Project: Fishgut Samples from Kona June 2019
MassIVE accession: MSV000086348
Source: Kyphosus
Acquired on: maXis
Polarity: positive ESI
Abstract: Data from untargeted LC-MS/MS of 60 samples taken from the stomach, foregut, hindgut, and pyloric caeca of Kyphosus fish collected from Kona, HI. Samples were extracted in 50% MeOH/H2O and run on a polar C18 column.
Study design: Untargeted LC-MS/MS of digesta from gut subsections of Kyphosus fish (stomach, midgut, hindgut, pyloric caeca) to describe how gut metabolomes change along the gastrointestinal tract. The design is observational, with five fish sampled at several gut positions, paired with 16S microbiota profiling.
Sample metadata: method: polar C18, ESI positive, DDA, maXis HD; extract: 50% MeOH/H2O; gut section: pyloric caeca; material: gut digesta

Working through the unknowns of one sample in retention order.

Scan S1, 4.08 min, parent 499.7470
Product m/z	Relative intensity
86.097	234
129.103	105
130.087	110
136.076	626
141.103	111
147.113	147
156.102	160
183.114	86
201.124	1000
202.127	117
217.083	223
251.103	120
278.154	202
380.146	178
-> Low-mass fragments fit 147.113 C6H15N2O2+, 130.087 C6H12NO2+, 86.097 C5H12N+.

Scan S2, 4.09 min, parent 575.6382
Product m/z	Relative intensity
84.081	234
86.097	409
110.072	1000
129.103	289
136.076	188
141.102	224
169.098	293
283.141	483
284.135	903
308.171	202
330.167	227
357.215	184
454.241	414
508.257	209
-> Low-mass fragments fit 110.072 C5H8N3+, 86.097 C5H12N+, 84.081 C5H10N+.

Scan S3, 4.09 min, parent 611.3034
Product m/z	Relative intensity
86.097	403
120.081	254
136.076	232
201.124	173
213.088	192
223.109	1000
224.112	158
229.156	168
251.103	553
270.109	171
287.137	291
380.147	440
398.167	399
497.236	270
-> Low-mass fragments fit 120.081 C8H10N+, 86.097 C5H12N+.

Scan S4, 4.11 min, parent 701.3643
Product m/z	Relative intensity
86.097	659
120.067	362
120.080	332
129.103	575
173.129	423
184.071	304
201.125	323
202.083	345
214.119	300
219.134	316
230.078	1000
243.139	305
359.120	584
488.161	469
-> Low-mass fragments fit 129.103 C6H13N2O+, 120.067 C4H10NO3+, 86.097 C5H12N+.

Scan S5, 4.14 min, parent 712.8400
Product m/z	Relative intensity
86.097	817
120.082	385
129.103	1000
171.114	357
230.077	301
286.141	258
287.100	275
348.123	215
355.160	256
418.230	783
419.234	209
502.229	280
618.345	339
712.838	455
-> Low-mass fragments fit 120.082 C8H10N+, 86.097 C5H12N+.

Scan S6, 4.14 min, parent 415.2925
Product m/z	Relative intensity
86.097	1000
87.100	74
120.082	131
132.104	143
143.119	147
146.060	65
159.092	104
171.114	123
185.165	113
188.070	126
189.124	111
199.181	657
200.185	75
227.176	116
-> Ion formula probably C20H39N4O5+. Confidence 0.65.
Peak formulas, by exact mass: 86.097: C5H12N+; 120.082: C8H10N+; 143.119: C7H15N2O+; 146.060: C9H8NO+; 159.092: C10H11N2+; 171.114: C8H15N2O2+; 185.165: C10H21N2O+; 188.070: C9H8N4O+•; 189.124: C8H17N2O3+; 199.181: C11H23N2O+; 227.176: C12H23N2O2+ loss of C8H16N2O3

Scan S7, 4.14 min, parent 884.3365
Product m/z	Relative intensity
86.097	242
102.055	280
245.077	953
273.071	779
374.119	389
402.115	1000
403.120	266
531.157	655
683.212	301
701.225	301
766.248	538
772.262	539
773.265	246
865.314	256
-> Low-mass fragments fit 102.055 C4H8NO2+, 86.097 C5H12N+.

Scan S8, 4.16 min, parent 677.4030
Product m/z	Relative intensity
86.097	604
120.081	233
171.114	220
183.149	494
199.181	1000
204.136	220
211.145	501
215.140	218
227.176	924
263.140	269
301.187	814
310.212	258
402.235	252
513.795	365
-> Low-mass fragments fit 120.081 C8H10N+, 86.097 C5H12N+.

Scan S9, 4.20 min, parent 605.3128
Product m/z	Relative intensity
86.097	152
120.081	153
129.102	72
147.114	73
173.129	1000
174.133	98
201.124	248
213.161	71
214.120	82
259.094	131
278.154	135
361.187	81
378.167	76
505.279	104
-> Low-mass fragments fit 120.081 C8H10N+, 86.097 C5H12N+.

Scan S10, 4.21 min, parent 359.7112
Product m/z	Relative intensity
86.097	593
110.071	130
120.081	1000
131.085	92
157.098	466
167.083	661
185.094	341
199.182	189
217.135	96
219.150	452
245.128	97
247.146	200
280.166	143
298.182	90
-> Low-mass fragments fit 120.081 C8H10N+, 110.071 C5H8N3+, 86.097 C5H12N+.

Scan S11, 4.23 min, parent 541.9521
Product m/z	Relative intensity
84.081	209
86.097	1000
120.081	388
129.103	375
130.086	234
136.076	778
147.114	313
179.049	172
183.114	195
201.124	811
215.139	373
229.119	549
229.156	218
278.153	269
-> Low-mass fragments fit 120.081 C8H10N+, 86.097 C5H12N+, 84.081 C5H10N+.

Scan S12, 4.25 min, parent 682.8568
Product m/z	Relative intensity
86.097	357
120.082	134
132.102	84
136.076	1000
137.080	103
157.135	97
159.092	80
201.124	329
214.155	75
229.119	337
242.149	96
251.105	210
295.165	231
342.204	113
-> Low-mass fragments fit 159.092 C10H11N2+, 157.135 C8H17N2O+, 120.082 C8H10N+, 86.097 C5H12N+.

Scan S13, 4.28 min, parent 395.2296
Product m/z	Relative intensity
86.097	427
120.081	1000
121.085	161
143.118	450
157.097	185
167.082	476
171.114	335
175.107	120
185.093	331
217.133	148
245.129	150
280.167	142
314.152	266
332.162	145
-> Formula candidates: C19H31N4O5+, score 0.12. Low-mass fragments fit 120.081 C8H10N+, 86.097 C5H12N+.

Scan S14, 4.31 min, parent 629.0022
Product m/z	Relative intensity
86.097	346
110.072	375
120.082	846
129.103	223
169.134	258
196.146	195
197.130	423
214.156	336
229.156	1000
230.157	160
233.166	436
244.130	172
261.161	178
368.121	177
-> Low-mass fragments fit 120.082 C8H10N+, 86.097 C5H12N+.

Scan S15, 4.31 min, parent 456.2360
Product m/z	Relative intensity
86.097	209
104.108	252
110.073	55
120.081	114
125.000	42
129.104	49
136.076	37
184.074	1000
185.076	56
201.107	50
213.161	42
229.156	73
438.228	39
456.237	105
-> A weak lead: LPC 11:1;O2, C19H38NO9P, [M+H]+. Confidence 0.73.
Peak formulas, by exact mass: 86.097: C5H12N+; 104.108: C5H14NO+; 120.081: C8H10N+; 125.000: C2H6O4P+; 184.074: C5H15NO4P+; 456.237: precursor

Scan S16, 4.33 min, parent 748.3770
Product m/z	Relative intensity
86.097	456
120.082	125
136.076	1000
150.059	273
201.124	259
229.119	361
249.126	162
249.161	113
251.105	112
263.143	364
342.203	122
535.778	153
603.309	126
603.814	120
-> Low-mass fragments fit 120.082 C8H10N+, 86.097 C5H12N+.

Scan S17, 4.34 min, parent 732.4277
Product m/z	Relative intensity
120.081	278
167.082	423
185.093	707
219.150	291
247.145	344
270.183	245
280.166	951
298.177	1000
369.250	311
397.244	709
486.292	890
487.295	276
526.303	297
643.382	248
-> Ion formula probably C36H58N7O9+. Confidence 0.69.
Peak formulas, by exact mass: 120.081: C8H10N+; 167.082: C8H11N2O2+; 185.093: C8H13N2O3+; 219.150: C13H19N2O+; 247.145: C14H19N2O2+; 270.183: C13H24N3O3+; 280.166: C14H22N3O3+; 643.382: C33H51N6O7+ loss of C3H7NO2

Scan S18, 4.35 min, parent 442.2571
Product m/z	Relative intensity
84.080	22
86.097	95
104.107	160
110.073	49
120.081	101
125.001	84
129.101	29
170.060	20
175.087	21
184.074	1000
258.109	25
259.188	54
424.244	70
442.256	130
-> A weak lead: LPC 11:0;O, C19H40NO8P, [M+H]+. Confidence 0.61.
Peak formulas, by exact mass: 86.097: C5H12N+; 104.107: C5H14NO+; 120.081: C8H10N+; 125.001: C2H6O4P+; 184.074: C5H15NO4P+; 442.256: precursor

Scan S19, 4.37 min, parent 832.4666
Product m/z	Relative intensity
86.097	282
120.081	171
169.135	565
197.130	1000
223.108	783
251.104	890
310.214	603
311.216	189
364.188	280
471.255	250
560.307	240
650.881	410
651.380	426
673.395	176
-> Low-mass fragments fit 169.135 C9H17N2O+, 120.081 C8H10N+, 86.097 C5H12N+.

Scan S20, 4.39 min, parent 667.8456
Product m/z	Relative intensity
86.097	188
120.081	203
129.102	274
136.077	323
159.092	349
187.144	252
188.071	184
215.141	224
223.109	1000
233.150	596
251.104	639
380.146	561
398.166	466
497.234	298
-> Low-mass fragments fit 159.092 C10H11N2+, 136.077 C8H10NO+, 120.081 C8H10N+, 86.097 C5H12N+.

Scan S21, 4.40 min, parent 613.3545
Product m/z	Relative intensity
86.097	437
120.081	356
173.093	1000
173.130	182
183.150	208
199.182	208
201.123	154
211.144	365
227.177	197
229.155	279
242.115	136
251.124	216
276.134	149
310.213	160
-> Low-mass fragments fit 173.093 C7H13N2O3+, 120.081 C8H10N+, 86.097 C5H12N+.

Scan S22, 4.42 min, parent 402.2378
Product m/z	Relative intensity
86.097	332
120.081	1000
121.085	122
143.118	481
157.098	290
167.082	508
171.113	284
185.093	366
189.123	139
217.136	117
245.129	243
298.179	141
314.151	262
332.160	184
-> Low-mass fragments fit 120.081 C8H10N+, 86.097 C5H12N+.

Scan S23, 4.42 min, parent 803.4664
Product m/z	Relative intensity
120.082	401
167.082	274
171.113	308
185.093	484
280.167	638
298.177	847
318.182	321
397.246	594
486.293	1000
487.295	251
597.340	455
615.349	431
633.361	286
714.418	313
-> Low-mass fragments fit 120.082 C8H10N+.

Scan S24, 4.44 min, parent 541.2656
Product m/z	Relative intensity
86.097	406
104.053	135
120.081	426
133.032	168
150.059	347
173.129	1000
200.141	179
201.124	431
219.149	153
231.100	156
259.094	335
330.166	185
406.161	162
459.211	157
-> Low-mass fragments fit 120.081 C8H10N+, 86.097 C5H12N+.

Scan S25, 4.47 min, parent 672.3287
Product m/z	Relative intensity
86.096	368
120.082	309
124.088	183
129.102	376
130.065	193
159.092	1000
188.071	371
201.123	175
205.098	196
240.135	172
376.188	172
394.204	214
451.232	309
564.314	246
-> Low-mass fragments fit 159.092 C10H11N2+, 120.082 C8H10N+, 86.096 C5H12N+.

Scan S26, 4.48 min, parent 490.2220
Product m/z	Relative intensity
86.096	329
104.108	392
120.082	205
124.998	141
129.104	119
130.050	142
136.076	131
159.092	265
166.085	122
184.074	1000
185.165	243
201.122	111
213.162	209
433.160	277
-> Low-mass fragments fit 159.092 C10H11N2+, 130.050 C5H8NO3+, 120.082 C8H10N+, 104.108 C5H14NO+, 86.096 C5H12N+.

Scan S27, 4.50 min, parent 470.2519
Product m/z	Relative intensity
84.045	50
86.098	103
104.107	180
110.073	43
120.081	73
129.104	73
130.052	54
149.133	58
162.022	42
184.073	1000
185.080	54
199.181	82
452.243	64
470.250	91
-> A weak lead: LPC 12:1;O2, C20H40NO9P, [M+H]+. Confidence 0.53.
Peak formulas, by exact mass: 84.045: C4H6NO+; 86.098: C5H12N+; 104.107: C5H14NO+; 120.081: C8H10N+; 149.133: C11H17+; 184.073: C5H15NO4P+; 452.243: C20H39NO8P+ loss of H2O; 470.250: precursor

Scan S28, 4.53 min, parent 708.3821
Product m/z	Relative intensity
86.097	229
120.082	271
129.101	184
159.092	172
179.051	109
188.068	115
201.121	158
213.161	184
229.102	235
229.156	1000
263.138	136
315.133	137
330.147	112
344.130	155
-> Low-mass fragments fit 159.092 C10H11N2+, 120.082 C8H10N+, 86.097 C5H12N+.

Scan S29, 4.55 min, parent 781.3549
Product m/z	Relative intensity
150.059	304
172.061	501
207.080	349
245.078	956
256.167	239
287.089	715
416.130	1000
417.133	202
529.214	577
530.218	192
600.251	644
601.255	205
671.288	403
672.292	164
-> Unknown.
